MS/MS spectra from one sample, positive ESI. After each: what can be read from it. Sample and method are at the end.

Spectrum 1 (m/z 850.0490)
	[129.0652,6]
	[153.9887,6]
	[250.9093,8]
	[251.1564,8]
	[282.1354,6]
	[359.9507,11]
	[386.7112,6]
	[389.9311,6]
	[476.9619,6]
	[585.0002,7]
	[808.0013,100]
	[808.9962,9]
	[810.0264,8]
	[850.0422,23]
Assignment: Losses from the precursor: C3H6 to 808.0013. Low-mass fragments fit 129.0652 C5H9N2O2+. It comes off at 3.6 min.

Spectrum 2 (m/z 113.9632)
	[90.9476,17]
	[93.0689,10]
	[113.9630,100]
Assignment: Reads as iron adduct ion (FeC2H4NO+). A better scan would help confirm this. (p = 0.93). It comes off at 3.6 min.

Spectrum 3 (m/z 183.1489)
	[84.9584,8]
	[97.9692,8]
	[104.0291,5]
	[123.0796,4] C8H11O+ (loss of C2H8N2)
	[141.9561,7]
	[142.9361,8]
	[156.1372,100] C9H18NO+ (loss of HCN)
	[157.1381,8]
	[159.9693,16]
	[165.0416,6]
	[165.1110,5]
	[168.0601,5]
	[181.0726,5]
	[183.1493,66] precursor
Assignment: Ion formula probably C10H19N2O+. (p = 0.53). It comes off at 3.6 min.

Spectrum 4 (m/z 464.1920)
	[137.0591,10] C8H9O2+
	[143.0493,7] C10H7O+
	[161.0576,3]
	[175.0752,3]
	[188.0457,4]
	[203.0683,46]
	[204.0747,8]
	[208.0645,3]
	[255.1213,3]
	[288.1593,100] C17H22NO3+
	[289.1622,18]
	[290.1674,5]
	[402.9570,3]
	[464.1931,44] precursor
Assignment: Ion formula probably C23H30NO9+. A better scan would help confirm this. (p = 0.85). It comes off at 3.6 min.

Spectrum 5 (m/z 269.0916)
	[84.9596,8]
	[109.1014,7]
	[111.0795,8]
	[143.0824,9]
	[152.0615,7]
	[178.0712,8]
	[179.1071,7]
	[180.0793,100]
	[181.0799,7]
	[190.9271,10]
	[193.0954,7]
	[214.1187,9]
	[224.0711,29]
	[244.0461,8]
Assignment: Ion formula probably C15H13N2O3+. It comes off at 3.6 min.

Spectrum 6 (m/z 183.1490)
	[85.0655,16] C5H9O+ (loss of C5H10N2)
	[97.9673,9]
	[100.9471,9]
	[113.9634,22]
	[124.9899,7]
	[141.9478,11]
	[143.0469,10]
	[156.1387,100] C9H18NO+ (loss of HCN)
	[157.1418,12]
	[158.9685,10]
	[159.9701,25]
	[167.1066,11]
	[178.0146,12]
	[183.1527,48]
Assignment: Ion formula probably C10H19N2O+. (p = 0.54). It comes off at 3.6 min.

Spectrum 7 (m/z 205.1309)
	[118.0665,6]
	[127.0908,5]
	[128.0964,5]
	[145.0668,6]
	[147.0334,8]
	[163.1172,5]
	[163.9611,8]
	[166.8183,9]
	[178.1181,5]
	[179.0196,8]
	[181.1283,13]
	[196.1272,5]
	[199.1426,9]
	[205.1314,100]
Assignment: Ion formula probably C10H18N2NaO+. A better scan would help confirm this. It comes off at 3.6 min.

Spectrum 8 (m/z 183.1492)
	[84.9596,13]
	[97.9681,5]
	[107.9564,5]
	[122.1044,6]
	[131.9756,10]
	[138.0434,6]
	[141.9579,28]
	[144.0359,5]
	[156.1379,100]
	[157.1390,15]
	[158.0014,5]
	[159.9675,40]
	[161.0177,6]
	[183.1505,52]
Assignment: Losses from the precursor: HCN to 156.1379. Low-mass fragments fit 156.1379 C9H18NO+. It comes off at 3.7 min.

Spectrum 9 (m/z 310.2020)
	[79.0472,2]
	[81.0724,2]
	[85.0281,32] C4H5O2+
	[86.0332,2]
	[93.0685,4]
	[121.1006,3] C9H13+
	[131.0840,2]
	[167.1074,2] C10H15O2+
	[168.1064,2]
	[251.1271,5] C14H19O4+ (loss of C3H9N)
	[267.1087,2]
	[284.1116,2]
	[308.2717,2]
	[310.2022,100] precursor
Assignment: Ion formula probably C17H28NO4+. Class: Fatty Acyls. (p = 0.80). It comes off at 3.7 min.

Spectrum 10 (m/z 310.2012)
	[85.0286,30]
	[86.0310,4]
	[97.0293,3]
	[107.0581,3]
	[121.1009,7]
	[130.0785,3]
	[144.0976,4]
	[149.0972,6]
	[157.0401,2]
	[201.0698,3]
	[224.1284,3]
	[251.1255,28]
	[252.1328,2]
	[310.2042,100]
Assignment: Low-mass fragments fit 121.1009 C9H13+, 85.0286 C4H5O2+. It comes off at 3.7 min.

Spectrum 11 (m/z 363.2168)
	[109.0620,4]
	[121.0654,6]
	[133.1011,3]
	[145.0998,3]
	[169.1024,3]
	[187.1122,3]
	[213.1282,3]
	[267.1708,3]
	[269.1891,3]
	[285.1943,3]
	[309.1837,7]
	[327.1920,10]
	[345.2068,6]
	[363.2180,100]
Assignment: Ion formula C21H31O5+; adduct and structure open. It comes off at 3.7 min.

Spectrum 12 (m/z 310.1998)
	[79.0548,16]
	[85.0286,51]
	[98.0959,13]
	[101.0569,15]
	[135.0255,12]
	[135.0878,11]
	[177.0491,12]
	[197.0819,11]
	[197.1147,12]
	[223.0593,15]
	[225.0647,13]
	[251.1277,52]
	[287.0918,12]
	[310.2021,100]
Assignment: Ion formula C17H28NO4+; adduct and structure open. A better scan would help confirm this. It comes off at 3.7 min.

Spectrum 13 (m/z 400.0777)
	[92.0499,14]
	[122.0590,12] C7H8NO+
	[138.0545,12] C7H8NO2+ (*c1nccc(OC)c1OC)
	[140.0646,3]
	[152.0701,25] C8H10NO2+ (*Cc1nccc(OC)c1OC)
	[153.0775,3] C8H11NO2+•
	[168.0670,15] C5H11FNO4+
	[185.0514,6]
	[216.0326,5]
	[274.0774,7] C14H10F2N3O+
	[275.0870,4]
	[321.0894,4]
	[336.1147,11] C16H16F2N3O3+ (loss of O2S)
	[400.0780,100] precursor
Assignment: Likely COc1ccnc(CS(=O)(=O)c2nc3ccc(OC(F)F)cc3[nH]2)c1OC (C16H15F2N3O5S, [M+H]+). (p = 0.78). It comes off at 3.8 min.
Possible structures for C16H15F2N3O5S [M+H]+ (probability): COc1ccnc(CS(=O)(=O)c2nc3ccc(OC(F)F)cc3[nH]2)c1OC: 0.78 | not listed: 0.22

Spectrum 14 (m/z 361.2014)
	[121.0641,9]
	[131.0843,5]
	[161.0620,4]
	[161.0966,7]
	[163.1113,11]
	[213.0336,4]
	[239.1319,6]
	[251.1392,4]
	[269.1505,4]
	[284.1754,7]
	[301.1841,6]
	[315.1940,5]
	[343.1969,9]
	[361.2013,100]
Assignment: Ion C21H29O5+, likely [M+H]+ of C21H28O5; structure open. It comes off at 3.8 min.

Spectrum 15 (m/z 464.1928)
	[137.0591,4]
	[171.0440,8] C11H7O2+
	[188.0447,8]
	[203.0679,22]
	[204.0775,4]
	[267.0702,3]
	[288.1585,100] C17H22NO3+
	[289.1620,25]
	[290.1658,6]
	[360.0872,4]
	[386.2994,4]
	[422.0583,9]
	[447.2399,6]
	[462.2557,4]
Assignment: Ion formula probably C23H30NO9+. A better scan would help confirm this. (p = 0.85). It comes off at 3.8 min.

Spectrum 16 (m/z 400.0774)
	[92.0489,5] C6H6N+
	[122.0597,6] C7H8NO+
	[138.0551,5]
	[152.0705,14]
	[153.0735,2]
	[168.0655,6]
	[185.0531,6] C8H10FN2S+
	[216.0325,2]
	[274.0789,2] C14H10F2N3O+
	[304.0892,3] C15H12F2N3O2+ (loss of CH4O3S)
	[321.0924,2]
	[336.1142,7] C16H16F2N3O3+ (loss of O2S)
	[337.1182,2]
	[400.0783,100] precursor
Assignment: Likely COc1ccnc(CS(=O)(=O)c2nc3ccc(OC(F)F)cc3[nH]2)c1OC (C16H15F2N3O5S, [M+H]+). (p = 0.80). It comes off at 3.8 min.
Possible structures for C16H15F2N3O5S [M+H]+ (probability): COc1ccnc(CS(=O)(=O)c2nc3ccc(OC(F)F)cc3[nH]2)c1OC: 0.80 | not listed: 0.20

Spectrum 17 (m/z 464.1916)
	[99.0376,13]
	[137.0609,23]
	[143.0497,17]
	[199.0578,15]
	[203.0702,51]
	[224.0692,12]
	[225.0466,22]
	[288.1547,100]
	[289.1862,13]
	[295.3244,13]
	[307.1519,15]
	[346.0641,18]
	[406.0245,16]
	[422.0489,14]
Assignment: Ion formula probably C23H30NO9+. It comes off at 3.8 min.

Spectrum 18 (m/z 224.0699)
	[84.9574,8]
	[99.0818,8]
	[105.0701,8]
	[124.9546,9]
	[130.9989,9]
	[161.1353,8]
	[168.0232,8]
	[186.0406,8]
	[187.9952,9]
	[193.1351,9]
	[196.0759,100] C13H10NO+ (loss of CO)
	[197.0770,13]
	[215.0170,8]
	[224.0691,47] precursor
Assignment: Ion C14H10NO2+, likely [M+H]+ of C14H9NO2; structure open. A better scan would help confirm this. (p = 0.75). It comes off at 3.9 min.
Possible structures for C14H9NO2 [M+H]+ (probability): 2-Aminoanthraquinone, Nc1ccc2c(c1)C(=O)c1ccccc1C2=O: 0.18 | 1-Phenylisatin, O=C1C(=O)N(c2ccccc2)c2ccccc21: 0.03 | not listed: 0.79

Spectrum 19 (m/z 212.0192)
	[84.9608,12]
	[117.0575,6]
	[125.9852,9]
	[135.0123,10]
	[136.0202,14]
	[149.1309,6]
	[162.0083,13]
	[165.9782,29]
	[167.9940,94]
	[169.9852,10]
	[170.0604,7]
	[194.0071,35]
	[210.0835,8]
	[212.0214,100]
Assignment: Losses from the precursor: C2H6O to 165.9782. It comes off at 3.9 min.

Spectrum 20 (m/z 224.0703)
	[116.0045,10]
	[126.9802,8]
	[140.0595,8]
	[142.9453,7]
	[149.0961,7]
	[152.9962,9]
	[163.0573,9]
	[177.0580,12] C13H7N+•
	[180.0799,14] C13H10N+ (loss of CO2)
	[195.0652,8]
	[196.0746,100] C13H10NO+ (loss of CO)
	[197.0793,13]
	[200.9713,9]
	[224.0705,53] precursor
Assignment: Ion formula probably C14H10NO2+. (p = 0.57). It comes off at 3.9 min.

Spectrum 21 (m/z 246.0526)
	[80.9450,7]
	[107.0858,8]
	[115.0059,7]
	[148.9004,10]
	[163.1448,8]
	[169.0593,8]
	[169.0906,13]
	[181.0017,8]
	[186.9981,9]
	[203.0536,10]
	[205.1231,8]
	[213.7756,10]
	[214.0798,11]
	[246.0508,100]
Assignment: Ion formula C14H9NNaO2+; adduct and structure open. Another ion of the same compound would help confirm this. It comes off at 4.0 min.

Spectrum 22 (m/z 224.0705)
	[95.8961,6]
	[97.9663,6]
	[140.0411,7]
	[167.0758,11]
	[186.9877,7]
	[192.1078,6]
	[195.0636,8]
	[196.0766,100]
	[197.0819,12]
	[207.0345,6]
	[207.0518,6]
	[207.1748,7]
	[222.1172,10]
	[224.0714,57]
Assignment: Ion formula C14H10NO2+; adduct and structure open. It comes off at 4.0 min.

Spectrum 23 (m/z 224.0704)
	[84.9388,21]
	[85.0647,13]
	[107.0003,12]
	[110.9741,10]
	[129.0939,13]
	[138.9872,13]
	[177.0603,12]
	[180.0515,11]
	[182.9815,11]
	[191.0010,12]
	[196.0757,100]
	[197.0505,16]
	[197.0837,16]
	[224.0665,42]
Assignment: Ion C14H10NO2+, likely [M+H]+ of C14H9NO2; structure open. It comes off at 4.1 min.

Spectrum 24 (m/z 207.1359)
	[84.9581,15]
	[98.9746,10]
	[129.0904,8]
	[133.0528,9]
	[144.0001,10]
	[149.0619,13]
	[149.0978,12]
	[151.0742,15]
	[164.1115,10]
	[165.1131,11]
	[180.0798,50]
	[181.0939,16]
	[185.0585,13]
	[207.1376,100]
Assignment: Losses from the precursor: C4H8 to 151.0742. Low-mass fragments fit 165.1131 C8H13N4+. It comes off at 4.1 min.

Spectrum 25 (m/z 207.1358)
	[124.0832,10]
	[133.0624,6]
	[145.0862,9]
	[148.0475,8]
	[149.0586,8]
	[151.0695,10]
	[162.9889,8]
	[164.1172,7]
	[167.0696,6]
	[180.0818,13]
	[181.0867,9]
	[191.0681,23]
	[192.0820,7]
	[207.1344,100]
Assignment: Low-mass fragments fit 164.1172 C9H14N3+, 145.0862 C7H13O3+. It comes off at 4.1 min.

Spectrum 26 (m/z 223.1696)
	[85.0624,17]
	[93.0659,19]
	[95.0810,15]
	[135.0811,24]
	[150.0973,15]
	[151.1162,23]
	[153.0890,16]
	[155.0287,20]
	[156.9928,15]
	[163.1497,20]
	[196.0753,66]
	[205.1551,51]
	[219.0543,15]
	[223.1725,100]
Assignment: Unknown. It comes off at 4.1 min.

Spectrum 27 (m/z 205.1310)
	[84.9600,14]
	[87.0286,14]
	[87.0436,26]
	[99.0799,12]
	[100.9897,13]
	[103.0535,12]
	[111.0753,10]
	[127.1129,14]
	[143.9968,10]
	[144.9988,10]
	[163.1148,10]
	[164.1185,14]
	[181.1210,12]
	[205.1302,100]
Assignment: Low-mass fragments fit 103.0535 C8H7+. It comes off at 4.1 min.

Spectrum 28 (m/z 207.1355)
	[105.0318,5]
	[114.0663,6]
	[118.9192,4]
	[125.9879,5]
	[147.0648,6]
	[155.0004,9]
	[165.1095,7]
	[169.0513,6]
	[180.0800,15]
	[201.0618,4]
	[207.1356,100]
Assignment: Ion formula probably C11H20NaO2+. Another ion of the same compound would help confirm this. It comes off at 4.1 min.

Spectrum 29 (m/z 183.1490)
	[84.9400,7]
	[97.9708,7]
	[99.0020,6]
	[113.9644,6]
	[123.1193,13]
	[132.9634,6]
	[136.0832,7]
	[141.9538,9]
	[156.1382,100] C9H18NO+ (loss of HCN)
	[157.1184,6]
	[159.9691,38]
	[161.0762,11]
	[167.1464,17]
	[183.1472,44] precursor
Assignment: Ion C10H19N2O+, likely [M+H]+ of C10H18N2O; structure open. A better scan would help confirm this. (p = 0.86). It comes off at 4.2 min.

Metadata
Sample origin: Homo sapiens
Mass spectrometer: maXis 4G
Preparation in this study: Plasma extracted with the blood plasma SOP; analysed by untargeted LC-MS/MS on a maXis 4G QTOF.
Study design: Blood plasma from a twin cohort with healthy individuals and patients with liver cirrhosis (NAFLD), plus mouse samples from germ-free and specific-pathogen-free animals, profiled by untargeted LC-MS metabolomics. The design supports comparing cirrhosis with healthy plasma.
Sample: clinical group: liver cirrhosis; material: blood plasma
Title: Nobel twin study blood plasma
